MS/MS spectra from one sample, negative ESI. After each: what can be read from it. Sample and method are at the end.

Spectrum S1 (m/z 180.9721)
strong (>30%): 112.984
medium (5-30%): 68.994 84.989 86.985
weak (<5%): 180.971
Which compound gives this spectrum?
Reads as inorganic or metal-containing ion. Retention 2228 s. Energy setting: 21.5.

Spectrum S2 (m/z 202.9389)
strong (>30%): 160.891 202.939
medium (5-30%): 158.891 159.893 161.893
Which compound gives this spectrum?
Reads as inorganic or metal-containing ion. Retention 2228 s. Energy setting: 21.5.

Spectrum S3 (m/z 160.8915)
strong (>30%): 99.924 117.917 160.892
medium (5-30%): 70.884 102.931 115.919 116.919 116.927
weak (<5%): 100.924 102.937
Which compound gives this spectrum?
Reads as inorganic or metal-containing ion. The spectrum may be mixed. Retention 2228 s. Energy setting: 21.5.

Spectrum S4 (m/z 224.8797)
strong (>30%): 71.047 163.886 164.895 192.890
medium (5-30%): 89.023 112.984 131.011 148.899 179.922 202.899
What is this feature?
Reads as inorganic or metal-containing ion. Retention 2229 s. Energy setting: 21.5.

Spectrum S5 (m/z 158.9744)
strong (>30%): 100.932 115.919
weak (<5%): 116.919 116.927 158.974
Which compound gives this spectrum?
Reads as inorganic or metal-containing ion. Retention 2228 s. Energy setting: 21.5.

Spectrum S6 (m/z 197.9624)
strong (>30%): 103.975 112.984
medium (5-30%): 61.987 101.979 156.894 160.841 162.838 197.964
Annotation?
Reads as inorganic or metal-containing ion. Retention 2228 s. Energy setting: 21.5.

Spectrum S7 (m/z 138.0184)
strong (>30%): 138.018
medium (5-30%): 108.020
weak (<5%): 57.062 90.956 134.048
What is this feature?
Reads as inorganic or metal-containing ion. A better scan would help confirm this. Retention 2227 s. Energy setting: 21.5.

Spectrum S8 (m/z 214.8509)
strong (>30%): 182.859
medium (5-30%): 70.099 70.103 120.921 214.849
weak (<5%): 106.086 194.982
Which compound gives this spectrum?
Reads as inorganic or metal-containing ion. The spectrum may be mixed. Retention 2227 s. Energy setting: 21.5.

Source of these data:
Organism: Solanum lycopersicum
MS platform: Thermo Q Exactive Plus Orbitrap
Preparation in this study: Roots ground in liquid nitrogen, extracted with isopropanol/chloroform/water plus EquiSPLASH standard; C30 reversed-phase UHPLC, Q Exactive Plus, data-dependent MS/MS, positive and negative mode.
Sample: treatment: control (no waterlogging); method: C30 reversed phase, negative mode; material: roots; extract: isopropanol/chloroform/methanol lipid extraction; strain: Moneymaker
Dataset: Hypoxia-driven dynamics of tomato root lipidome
